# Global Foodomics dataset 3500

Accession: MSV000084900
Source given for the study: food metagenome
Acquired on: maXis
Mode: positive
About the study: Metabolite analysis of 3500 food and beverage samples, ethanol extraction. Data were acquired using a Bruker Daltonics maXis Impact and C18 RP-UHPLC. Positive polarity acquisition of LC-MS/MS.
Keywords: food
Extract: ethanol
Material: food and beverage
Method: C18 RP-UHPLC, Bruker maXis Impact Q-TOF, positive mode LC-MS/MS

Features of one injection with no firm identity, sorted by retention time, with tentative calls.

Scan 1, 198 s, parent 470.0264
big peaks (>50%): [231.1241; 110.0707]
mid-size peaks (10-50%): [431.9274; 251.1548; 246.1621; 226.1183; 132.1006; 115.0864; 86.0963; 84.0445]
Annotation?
Small ions: 115.0864 C5H11N2O+, 110.0707 C5H8N3+, 86.0963 C5H12N+, 84.0445 C4H6NO+. Often a marker: 110.0707 (histidine immonium), 86.0963 (leucine or isoleucine immonium), 84.0445 (glutamate or glutamine fragment); isomers are possible.

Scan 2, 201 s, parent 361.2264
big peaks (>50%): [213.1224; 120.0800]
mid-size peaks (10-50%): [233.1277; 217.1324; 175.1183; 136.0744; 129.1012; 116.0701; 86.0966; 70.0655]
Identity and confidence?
Small ions: 116.0701 C5H10NO2+, 86.0966 C5H12N+, 70.0655 C4H8N+. Often a marker: 86.0966 (leucine or isoleucine immonium), 70.0655 (proline immonium); isomers are possible.

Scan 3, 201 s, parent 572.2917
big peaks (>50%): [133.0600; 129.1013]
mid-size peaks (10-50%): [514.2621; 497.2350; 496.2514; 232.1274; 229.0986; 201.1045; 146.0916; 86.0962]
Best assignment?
Small ions: 146.0916 C5H12N3O2+, 86.0962 C5H12N+. Often a marker: 86.0962 (leucine or isoleucine immonium); isomers are possible.

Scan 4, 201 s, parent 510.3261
big peaks (>50%): [213.1224 [C10H17N2O3+]]
mid-size peaks (10-50%): [214.1257; 199.1433 [C10H19N2O2+]; 171.1485 [C9H19N2O+]]
small peaks (<10%): [200.1446; 197.1285 [C10H17N2O2+]; 169.1316; 133.0593; 116.0702 [C5H10NO2+]; 70.0655]
What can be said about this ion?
Likely CC(C)C(N)C(=O)NC(C(=O)NC(C(=O)N1CCCC1C(=O)N1CCCC1C(=O)O)C(C)C)C(C)C or a close isomer (C25H43N5O6, [M+H]+). Class: Polypeptides.
Ranked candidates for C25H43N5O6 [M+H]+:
  CC(C)C(N)C(=O)NC(C(=O)NC(C(=O)N1CCCC1C(=O)N1CCCC1C(=O)O)C(C)C)C(C)C, p=0.77
  other, p=0.23

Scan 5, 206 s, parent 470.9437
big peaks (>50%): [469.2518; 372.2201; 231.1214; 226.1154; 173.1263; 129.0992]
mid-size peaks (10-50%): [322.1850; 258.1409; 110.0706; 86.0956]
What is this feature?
Small ions: 110.0706 C5H8N3+, 86.0956 C5H12N+. Often a marker: 110.0706 (histidine immonium), 86.0956 (leucine or isoleucine immonium); isomers are possible.

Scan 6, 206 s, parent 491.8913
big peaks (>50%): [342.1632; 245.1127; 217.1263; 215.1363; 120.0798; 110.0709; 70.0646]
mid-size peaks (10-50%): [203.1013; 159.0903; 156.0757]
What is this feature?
Small ions: 110.0709 C5H8N3+, 70.0646 C4H8N+. Often a marker: 110.0709 (histidine immonium), 70.0646 (proline immonium); isomers are possible.

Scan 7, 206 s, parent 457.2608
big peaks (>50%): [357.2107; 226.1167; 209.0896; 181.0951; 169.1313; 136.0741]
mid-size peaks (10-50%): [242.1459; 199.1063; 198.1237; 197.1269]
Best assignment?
No confident match or formula.

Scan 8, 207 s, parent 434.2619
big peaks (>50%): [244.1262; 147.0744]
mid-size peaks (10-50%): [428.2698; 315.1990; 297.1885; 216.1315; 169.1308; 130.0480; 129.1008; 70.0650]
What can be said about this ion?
Small ions: 70.0650 C4H8N+. Often a marker: 70.0650 (proline immonium); isomers are possible.

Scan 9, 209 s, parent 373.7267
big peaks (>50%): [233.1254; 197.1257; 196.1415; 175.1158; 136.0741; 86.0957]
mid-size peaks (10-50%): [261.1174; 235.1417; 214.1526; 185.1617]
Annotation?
Small ions: 86.0957 C5H12N+. Often a marker: 86.0957 (leucine or isoleucine immonium); isomers are possible.

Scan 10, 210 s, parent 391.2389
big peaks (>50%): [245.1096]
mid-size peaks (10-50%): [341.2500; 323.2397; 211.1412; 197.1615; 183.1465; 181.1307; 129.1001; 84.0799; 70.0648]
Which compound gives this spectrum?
Small ions: 84.0799 C5H10N+, 70.0648 C4H8N+. Often a marker: 84.0799 (lysine or pipecolate immonium), 70.0648 (proline immonium); isomers are possible.

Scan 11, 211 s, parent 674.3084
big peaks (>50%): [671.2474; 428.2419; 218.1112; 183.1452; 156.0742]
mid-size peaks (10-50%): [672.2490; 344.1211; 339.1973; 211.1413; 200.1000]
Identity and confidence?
Unassigned.

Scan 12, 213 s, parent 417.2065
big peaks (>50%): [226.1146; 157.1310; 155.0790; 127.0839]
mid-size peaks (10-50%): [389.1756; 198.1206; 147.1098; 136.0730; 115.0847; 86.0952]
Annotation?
Neutral losses: C2H4 to 389.1756.

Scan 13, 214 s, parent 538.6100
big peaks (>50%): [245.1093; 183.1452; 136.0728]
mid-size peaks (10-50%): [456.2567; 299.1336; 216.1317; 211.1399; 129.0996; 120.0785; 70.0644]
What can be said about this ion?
Small ions: 70.0644 C4H8N+. Often a marker: 70.0644 (proline immonium); isomers are possible.

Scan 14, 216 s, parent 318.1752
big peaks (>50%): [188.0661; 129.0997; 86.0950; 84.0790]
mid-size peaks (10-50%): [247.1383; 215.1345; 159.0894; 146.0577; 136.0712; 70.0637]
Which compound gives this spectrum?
Not annotated.

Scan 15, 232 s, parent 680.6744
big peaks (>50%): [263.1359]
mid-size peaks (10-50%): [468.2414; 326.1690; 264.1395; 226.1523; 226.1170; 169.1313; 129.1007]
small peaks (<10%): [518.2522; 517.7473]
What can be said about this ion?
No confident match or formula.

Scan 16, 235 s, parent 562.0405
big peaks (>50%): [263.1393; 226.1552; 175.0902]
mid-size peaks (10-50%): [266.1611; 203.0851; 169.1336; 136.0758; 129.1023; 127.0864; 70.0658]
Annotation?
Small ions: 70.0658 C4H8N+. Often a marker: 70.0658 (proline immonium); isomers are possible.

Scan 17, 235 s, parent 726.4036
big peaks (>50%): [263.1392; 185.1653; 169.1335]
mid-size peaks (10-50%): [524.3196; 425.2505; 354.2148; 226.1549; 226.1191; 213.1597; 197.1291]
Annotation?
Unknown.

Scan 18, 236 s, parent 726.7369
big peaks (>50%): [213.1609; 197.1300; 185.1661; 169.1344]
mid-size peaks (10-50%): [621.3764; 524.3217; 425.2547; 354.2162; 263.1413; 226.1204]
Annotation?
Small ions: 169.1344 C9H17N2O+.

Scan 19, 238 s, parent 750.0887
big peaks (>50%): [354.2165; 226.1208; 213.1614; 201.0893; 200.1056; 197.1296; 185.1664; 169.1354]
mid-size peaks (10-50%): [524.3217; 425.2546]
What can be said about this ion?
Not annotated.

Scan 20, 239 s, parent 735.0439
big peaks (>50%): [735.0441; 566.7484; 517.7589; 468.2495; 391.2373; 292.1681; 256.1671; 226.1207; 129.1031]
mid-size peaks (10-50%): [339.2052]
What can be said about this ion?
Small ions: 129.1031 C6H13N2O+.

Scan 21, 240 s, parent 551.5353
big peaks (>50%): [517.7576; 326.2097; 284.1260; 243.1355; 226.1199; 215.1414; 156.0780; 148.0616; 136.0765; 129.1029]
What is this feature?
Small ions: 136.0765 C8H10NO+, 129.1029 C6H13N2O+. Often a marker: 136.0765 (tyrosine immonium); isomers are possible.

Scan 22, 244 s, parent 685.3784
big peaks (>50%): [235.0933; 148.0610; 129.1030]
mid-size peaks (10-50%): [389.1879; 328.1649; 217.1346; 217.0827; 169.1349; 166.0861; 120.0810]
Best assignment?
Small ions: 129.1030 C6H13N2O+.

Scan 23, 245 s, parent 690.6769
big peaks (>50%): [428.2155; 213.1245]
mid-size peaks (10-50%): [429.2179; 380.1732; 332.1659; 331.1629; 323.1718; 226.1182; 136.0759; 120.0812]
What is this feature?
Small ions: 136.0759 C8H10NO+. Often a marker: 136.0759 (tyrosine immonium); isomers are possible.

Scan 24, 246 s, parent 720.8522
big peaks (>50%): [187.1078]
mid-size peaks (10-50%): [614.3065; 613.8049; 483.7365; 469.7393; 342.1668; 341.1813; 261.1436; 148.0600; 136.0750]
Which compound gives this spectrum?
Unassigned.

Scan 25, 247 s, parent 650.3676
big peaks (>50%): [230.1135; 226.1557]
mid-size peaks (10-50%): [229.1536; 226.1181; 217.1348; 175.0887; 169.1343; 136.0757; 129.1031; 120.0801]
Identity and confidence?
Small ions: 169.1343 C9H17N2O+, 129.1031 C6H13N2O+.

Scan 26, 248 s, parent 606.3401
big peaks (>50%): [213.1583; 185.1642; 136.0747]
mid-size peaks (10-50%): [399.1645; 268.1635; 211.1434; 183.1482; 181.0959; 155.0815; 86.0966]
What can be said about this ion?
Small ions: 86.0966 C5H12N+. Often a marker: 86.0966 (leucine or isoleucine immonium); isomers are possible.

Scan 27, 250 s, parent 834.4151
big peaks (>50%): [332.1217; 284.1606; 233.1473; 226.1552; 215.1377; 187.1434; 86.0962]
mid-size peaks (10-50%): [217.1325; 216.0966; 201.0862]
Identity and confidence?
Small ions: 86.0962 C5H12N+. Often a marker: 86.0962 (leucine or isoleucine immonium); isomers are possible.

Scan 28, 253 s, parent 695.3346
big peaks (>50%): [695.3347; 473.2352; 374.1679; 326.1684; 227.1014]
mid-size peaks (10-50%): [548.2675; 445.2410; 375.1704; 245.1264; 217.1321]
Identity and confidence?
No annotation.

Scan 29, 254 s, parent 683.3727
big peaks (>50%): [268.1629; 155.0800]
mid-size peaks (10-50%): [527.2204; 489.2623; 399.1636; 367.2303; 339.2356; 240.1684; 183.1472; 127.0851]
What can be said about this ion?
No annotation.

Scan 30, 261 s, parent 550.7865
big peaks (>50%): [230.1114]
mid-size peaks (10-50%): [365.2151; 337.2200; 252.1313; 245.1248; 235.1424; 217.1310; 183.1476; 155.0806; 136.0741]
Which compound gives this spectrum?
Not annotated.
